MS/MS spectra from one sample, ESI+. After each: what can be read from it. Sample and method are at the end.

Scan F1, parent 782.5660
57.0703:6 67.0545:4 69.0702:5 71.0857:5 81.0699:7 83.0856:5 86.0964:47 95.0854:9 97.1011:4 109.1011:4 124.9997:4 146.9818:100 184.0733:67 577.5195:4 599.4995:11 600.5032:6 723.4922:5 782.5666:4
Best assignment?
Likely formula C42H82NO8P ([M+Na]+, ion C42H82NNaO8P+). Likely class: Glycerophospholipids. Estimated probability 0.74. Observed at 6.4 min.
Peak assignments: 782.5666 = C42H82NNaO8P+ precursor | 723.4922 = C39H73NaO8P+ (C3H9N lost) | 146.9818 = C2H5NaO4P+ | 109.1011 = C8H13+ | 95.0854 = C7H11+ | 86.0964 = C5H12N+ | 83.0856 = C6H11+ | 81.0699 = C6H9+ | 71.0857 = C5H11+ | 69.0702 = C5H9+ | 67.0545 = C5H7+ | 57.0703 = C4H9+

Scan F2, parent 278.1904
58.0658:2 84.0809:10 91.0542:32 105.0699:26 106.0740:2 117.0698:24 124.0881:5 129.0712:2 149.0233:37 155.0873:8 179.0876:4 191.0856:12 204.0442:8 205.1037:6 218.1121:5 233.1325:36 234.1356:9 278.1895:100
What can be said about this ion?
Composition C20H24N+; not identified further. Likely class: Dibenzocycloheptenes. Estimated probability 1.00. Observed at 5.8 min.
Peak assignments: 278.1895 = C20H24N+ precursor | 233.1325 = C18H17+ (C2H7N lost) | 191.0856 = C15H11+ (C5H13N lost) | 129.0712 = C10H9+ | 117.0698 = C9H9+ | 105.0699 = C8H9+ | 91.0542 = C7H7+ | 84.0809 = C5H10N+ | 58.0658 = C3H8N+

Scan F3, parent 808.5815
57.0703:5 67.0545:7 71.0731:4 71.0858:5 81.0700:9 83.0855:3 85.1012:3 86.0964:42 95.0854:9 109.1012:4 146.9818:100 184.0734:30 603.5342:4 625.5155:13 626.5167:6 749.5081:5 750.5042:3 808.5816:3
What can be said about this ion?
Best ion formula, uncertain: C44H84NNaO8P+. Likely class: Glycerophospholipids. Estimated probability 0.77. Observed at 6.0 min.
Peak assignments: 808.5816 = C44H84NNaO8P+ precursor | 749.5081 = C41H75NaO8P+ (C3H9N lost) | 146.9818 = C2H5NaO4P+ | 109.1012 = C8H13+ | 95.0854 = C7H11+ | 86.0964 = C5H12N+ | 81.0700 = C6H9+ | 71.0858 = C5H11+ | 67.0545 = C5H7+ | 57.0703 = C4H9+

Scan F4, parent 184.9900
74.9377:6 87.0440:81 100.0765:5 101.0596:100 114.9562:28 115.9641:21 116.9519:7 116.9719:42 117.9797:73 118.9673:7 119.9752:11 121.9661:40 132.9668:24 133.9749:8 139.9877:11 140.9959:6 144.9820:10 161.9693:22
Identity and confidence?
Likely inorganic or metal-containing ion. Estimated probability 0.80. Observed at 6.6 min.

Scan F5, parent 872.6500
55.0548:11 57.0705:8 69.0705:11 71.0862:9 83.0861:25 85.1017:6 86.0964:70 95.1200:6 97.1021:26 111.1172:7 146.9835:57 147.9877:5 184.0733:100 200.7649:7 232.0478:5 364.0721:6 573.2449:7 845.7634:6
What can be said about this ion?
Best ion formula, uncertain: C50H92NNaO7P+. Another ion of the same compound would help confirm this. Estimated probability 0.59. Observed at 6.5 min.
Peak assignments: 146.9835 = C4H4O4P+ | 111.1172 = C8H15+ | 97.1021 = C7H13+ | 86.0964 = C5H12N+ | 85.1017 = C6H13+ | 83.0861 = C6H11+ | 71.0862 = C5H11+ | 69.0705 = C5H9+ | 57.0705 = C4H9+ | 55.0548 = C4H7+

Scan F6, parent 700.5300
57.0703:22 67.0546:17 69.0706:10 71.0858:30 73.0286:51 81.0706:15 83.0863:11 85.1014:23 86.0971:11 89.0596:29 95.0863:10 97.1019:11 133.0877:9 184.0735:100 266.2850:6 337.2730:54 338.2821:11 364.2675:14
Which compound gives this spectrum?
Best ion formula, uncertain: C39H75NO7P+. Likely class: Glycerophospholipids. Estimated probability 0.58. Observed at 5.7 min.
Peak assignments: 337.2730 = C21H37O3+ | 266.2850 = C18H36N+ | 184.0735 = C5H15NO4P+ | 97.1019 = C7H13+ | 95.0863 = C7H11+ | 86.0971 = C5H12N+ | 85.1014 = C6H13+ | 83.0863 = C6H11+ | 81.0706 = C6H9+ | 73.0286 = C3H5O2+ | 71.0858 = C5H11+ | 69.0706 = C5H9+ | 67.0546 = C5H7+ | 57.0703 = C4H9+

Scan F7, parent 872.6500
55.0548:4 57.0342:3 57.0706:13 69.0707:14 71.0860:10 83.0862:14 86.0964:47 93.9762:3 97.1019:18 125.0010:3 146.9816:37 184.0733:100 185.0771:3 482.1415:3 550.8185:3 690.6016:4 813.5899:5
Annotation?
Best ion formula, uncertain: C50H92NNaO7P+. Another ion of the same compound would help confirm this. Estimated probability 0.78. Observed at 6.1 min.
Peak assignments: 146.9816 = C2H5NaO4P+ | 97.1019 = C7H13+ | 86.0964 = C5H12N+ | 83.0862 = C6H11+ | 71.0860 = C5H11+ | 69.0707 = C5H9+ | 57.0706 = C4H9+ | 55.0548 = C4H7+

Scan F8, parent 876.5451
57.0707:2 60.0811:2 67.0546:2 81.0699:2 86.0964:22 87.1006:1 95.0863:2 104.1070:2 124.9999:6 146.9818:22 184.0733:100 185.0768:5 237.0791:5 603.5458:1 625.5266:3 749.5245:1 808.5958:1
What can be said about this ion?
Best ion formula, uncertain: C50H80NNaO8P+. Another ion of the same compound would help confirm this. Estimated probability 0.81. Observed at 6.1 min.
Peak assignments: 146.9818 = C2H5NaO4P+ | 86.0964 = C5H12N+

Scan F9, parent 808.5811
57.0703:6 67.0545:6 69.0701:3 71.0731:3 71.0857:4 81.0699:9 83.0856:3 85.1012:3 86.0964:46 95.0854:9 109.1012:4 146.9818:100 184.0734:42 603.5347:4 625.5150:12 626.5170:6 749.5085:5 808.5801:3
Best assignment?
Likely formula C44H84NO8P ([M+Na]+, ion C44H84NNaO8P+). Likely class: Glycerophospholipids. Estimated probability 0.74. Observed at 5.8 min.
Peak assignments: 808.5801 = C44H84NNaO8P+ precursor | 749.5085 = C41H75NaO8P+ (C3H9N lost) | 146.9818 = C2H5NaO4P+ | 109.1012 = C8H13+ | 95.0854 = C7H11+ | 86.0964 = C5H12N+ | 81.0699 = C6H9+ | 71.0857 = C5H11+ | 67.0545 = C5H7+ | 57.0703 = C4H9+

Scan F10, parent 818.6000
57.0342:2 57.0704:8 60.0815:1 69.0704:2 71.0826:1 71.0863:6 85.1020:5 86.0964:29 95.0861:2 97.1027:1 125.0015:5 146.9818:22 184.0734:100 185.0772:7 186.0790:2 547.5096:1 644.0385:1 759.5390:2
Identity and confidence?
A weak lead: PC 36:2;O2, C44H84NO10P, [M+H]+. Estimated probability 0.62. Observed at 6.0 min.
Peak assignments: 184.0734 = C5H15NO4P+ | 86.0964 = C5H12N+ | 85.1020 = C6H13+ | 71.0863 = C5H11+ | 57.0704 = C4H9+

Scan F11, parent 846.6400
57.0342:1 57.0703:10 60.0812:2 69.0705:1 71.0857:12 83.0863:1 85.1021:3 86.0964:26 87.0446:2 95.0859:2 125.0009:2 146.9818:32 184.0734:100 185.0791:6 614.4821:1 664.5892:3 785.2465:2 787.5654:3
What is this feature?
Best ion formula, uncertain: C48H90NNaO7P+. Another ion of the same compound would help confirm this. Estimated probability 0.78. Observed at 5.9 min.
Peak assignments: 146.9818 = C2H5NaO4P+ | 86.0964 = C5H12N+ | 71.0857 = C5H11+ | 57.0703 = C4H9+

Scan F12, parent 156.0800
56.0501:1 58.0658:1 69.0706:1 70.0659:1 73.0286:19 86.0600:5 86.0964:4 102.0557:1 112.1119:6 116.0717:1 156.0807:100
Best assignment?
No formula scored well. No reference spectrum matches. Observed at 6.7 min.

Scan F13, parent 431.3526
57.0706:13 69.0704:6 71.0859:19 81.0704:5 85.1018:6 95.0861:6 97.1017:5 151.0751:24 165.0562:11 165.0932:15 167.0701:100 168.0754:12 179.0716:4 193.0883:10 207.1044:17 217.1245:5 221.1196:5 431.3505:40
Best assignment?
Likely formula C28H46O3 ([M+H]+, ion C28H47O3+). Estimated probability 0.75. Observed at 6.5 min.
Peak assignments: 431.3505 = C28H47O3+ precursor | 167.0701 = C9H11O3+ | 165.0562 = C9H9O3+ | 151.0751 = C9H11O2+ | 97.1017 = C7H13+ | 95.0861 = C7H11+ | 85.1018 = C6H13+ | 81.0704 = C6H9+ | 71.0859 = C5H11+ | 69.0704 = C5H9+ | 57.0706 = C4H9+
Possible structures for C28H46O3 [M+H]+ (probability): CC(=CCC1=C(O)C(C)=C(C)C(=O)C1=O)CCCC(C)CCCC(C)CCCC(C)C 0.25 | CC1=C(C)C2=C(CCC(C)(CCCC(C)CCCC(C)CCCC(C)C)O2)C(=O)C1=O 0.19 | 2-hexadecyl-2,7,8-trimethyl-3,4-dihydrochromene-5,6-dione, CCCCCCCCCCCCCCCCC1(C)CCC2=C(O1)C(C)=C(C)C(=O)C2=O 0.03 | something else 0.53

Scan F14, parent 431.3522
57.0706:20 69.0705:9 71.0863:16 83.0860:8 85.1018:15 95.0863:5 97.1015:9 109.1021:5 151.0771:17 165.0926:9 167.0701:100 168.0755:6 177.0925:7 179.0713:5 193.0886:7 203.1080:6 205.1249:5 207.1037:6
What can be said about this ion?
Likely formula C28H46O3 ([M+H]+, ion C28H47O3+). Estimated probability 0.74. Observed at 6.2 min.
Peak assignments: 203.1080 = C13H15O2+ | 179.0713 = C10H11O3+ | 177.0925 = C11H13O2+ | 167.0701 = C9H11O3+ | 165.0926 = C10H13O2+ | 109.1021 = C8H13+ | 97.1015 = C7H13+ | 95.0863 = C7H11+ | 85.1018 = C6H13+ | 83.0860 = C6H11+ | 71.0863 = C5H11+ | 69.0705 = C5H9+ | 57.0706 = C4H9+
Possible structures for C28H46O3 [M+H]+ (probability): CC(=CCC1=C(O)C(C)=C(C)C(=O)C1=O)CCCC(C)CCCC(C)CCCC(C)C 0.25 | CC1=C(C)C2=C(CCC(C)(CCCC(C)CCCC(C)CCCC(C)C)O2)C(=O)C1=O 0.19 | 2-hexadecyl-2,7,8-trimethyl-3,4-dihydrochromene-5,6-dione, CCCCCCCCCCCCCCCCC1(C)CCC2=C(O1)C(C)=C(C)C(=O)C2=O 0.03 | something else 0.53

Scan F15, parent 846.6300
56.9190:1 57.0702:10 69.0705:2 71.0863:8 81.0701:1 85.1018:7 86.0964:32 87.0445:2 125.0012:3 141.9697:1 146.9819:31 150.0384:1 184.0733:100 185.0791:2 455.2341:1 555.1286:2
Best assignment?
Best ion formula, uncertain: C48H90NNaO7P+. Likely class: Glycerophospholipids. Another ion of the same compound would help confirm this. Estimated probability 0.85. Observed at 6.1 min.
Peak assignments: 146.9819 = C2H5NaO4P+ | 86.0964 = C5H12N+ | 85.1018 = C6H13+ | 71.0863 = C5H11+ | 57.0702 = C4H9+

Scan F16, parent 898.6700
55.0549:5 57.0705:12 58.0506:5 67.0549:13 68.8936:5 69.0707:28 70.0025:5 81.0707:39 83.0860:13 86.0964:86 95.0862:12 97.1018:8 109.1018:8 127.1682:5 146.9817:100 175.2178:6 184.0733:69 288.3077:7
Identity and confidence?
Likely the lipid PC O-44:6 (C52H94NO7P, [M+Na]+). Another ion of the same compound would help confirm this. Estimated probability 0.71. Observed at 6.6 min.
Peak assignments: 146.9817 = C2H5NaO4P+ | 109.1018 = C8H13+ | 97.1018 = C7H13+ | 95.0862 = C7H11+ | 86.0964 = C5H12N+ | 83.0860 = C6H11+ | 81.0707 = C6H9+ | 69.0707 = C5H9+ | 67.0549 = C5H7+ | 57.0705 = C4H9+ | 55.0549 = C4H7+

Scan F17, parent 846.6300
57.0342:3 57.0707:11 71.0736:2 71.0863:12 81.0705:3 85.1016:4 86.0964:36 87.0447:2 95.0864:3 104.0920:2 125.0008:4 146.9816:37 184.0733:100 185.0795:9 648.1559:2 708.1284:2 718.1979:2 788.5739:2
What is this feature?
Fragments with one fitting formula: 86.0964 C5H12N+, 71.0863 C5H11+, 57.0707 C4H9+. No formula scored well. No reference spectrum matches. Observed at 6.2 min.

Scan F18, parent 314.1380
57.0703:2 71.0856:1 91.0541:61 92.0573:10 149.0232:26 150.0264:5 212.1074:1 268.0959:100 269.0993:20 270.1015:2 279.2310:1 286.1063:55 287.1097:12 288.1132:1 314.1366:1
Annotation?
[M+H]+ of C18H19NO4, probably Coumarin 314, CCOC(=O)c1cc2cc3c4c(c2oc1=O)CCCN4CCC3. Likely class: Coumarins and derivatives. Estimated probability 0.88. Observed at 5.3 min.
Peak assignments: 314.1366 = C18H20NO4+ precursor | 286.1063 = C16H16NO4+ (C2H4 lost) | 268.0959 = C16H14NO3+ (C2H6O lost) | 149.0232 = C8H5O3+ | 91.0541 = C7H7+ benzyl/tropylium
Possible structures for C18H19NO4 [M+H]+ (probability): Coumarin 314, CCOC(=O)c1cc2cc3c4c(c2oc1=O)CCCN4CCC3 0.88 | something else 0.12

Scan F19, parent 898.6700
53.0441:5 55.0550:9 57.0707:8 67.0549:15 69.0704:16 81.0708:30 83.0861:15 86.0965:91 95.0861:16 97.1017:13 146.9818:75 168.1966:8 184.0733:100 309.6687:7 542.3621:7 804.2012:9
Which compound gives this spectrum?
Fragments with one fitting formula: 97.1017 C7H13+, 95.0861 C7H11+, 86.0965 C5H12N+, 83.0861 C6H11+, 81.0708 C6H9+, 69.0704 C5H9+, 67.0549 C5H7+, 57.0707 C4H9+, 55.0550 C4H7+. No formula scored well. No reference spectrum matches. Observed at 6.0 min.

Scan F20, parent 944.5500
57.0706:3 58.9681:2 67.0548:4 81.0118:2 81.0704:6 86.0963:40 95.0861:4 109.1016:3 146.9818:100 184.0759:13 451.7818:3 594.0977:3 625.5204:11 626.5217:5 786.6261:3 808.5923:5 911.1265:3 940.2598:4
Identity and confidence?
Fragments with one fitting formula: 86.0963 C5H12N+, 81.0704 C6H9+. No formula scored well. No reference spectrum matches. Observed at 6.5 min.

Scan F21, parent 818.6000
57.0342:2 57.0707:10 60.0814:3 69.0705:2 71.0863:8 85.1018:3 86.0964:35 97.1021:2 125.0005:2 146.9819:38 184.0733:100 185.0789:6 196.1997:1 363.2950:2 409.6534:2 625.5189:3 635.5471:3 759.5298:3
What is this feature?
A weak lead: PC 36:2;O2, C44H84NO10P, [M+H]+. Estimated probability 0.62. Observed at 6.4 min.
Peak assignments: 184.0733 = C5H15NO4P+ | 86.0964 = C5H12N+ | 71.0863 = C5H11+ | 57.0707 = C4H9+

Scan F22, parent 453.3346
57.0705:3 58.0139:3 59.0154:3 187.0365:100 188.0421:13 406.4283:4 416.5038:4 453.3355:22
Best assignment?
Best ion formula, uncertain: C30H45O3+. This scan alone may not settle the call. Much of the strong signal is not assigned to this ion. Observed at 6.7 min.

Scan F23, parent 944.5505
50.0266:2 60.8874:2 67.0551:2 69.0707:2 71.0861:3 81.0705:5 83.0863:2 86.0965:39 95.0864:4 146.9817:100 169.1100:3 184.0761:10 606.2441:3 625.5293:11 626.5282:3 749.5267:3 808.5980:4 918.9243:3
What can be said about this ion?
Fragments with one fitting formula: 86.0965 C5H12N+, 81.0705 C6H9+. No formula scored well. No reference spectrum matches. Observed at 6.7 min.

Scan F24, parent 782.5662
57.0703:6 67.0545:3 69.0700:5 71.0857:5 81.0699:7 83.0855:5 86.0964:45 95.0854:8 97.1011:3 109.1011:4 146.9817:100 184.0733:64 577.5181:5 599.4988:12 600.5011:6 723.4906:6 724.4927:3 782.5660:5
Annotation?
Likely formula C42H82NO8P ([M+Na]+, ion C42H82NNaO8P+). Likely class: Glycerophospholipids. Estimated probability 0.74. Observed at 6.6 min.
Peak assignments: 782.5660 = C42H82NNaO8P+ precursor | 723.4906 = C39H73NaO8P+ (C3H9N lost) | 146.9817 = C2H5NaO4P+ | 109.1011 = C8H13+ | 95.0854 = C7H11+ | 86.0964 = C5H12N+ | 83.0855 = C6H11+ | 81.0699 = C6H9+ | 71.0857 = C5H11+ | 69.0700 = C5H9+ | 57.0703 = C4H9+

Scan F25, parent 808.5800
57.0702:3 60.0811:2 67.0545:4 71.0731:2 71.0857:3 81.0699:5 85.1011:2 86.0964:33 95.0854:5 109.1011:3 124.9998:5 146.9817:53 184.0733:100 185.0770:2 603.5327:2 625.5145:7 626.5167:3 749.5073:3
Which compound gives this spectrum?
Best ion formula, uncertain: C44H84NNaO8P+. Estimated probability 0.52. Observed at 5.5 min.
Peak assignments: 146.9817 = C2H5NaO4P+ | 95.0854 = C7H11+ | 86.0964 = C5H12N+ | 81.0699 = C6H9+

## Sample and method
Acquired on: Q Exactive
Preparation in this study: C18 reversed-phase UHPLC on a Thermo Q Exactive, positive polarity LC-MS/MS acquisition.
Run details: run type: standard; method: C18 RP-UHPLC, positive mode, Q Exactive
Project: ONR HumanStudy
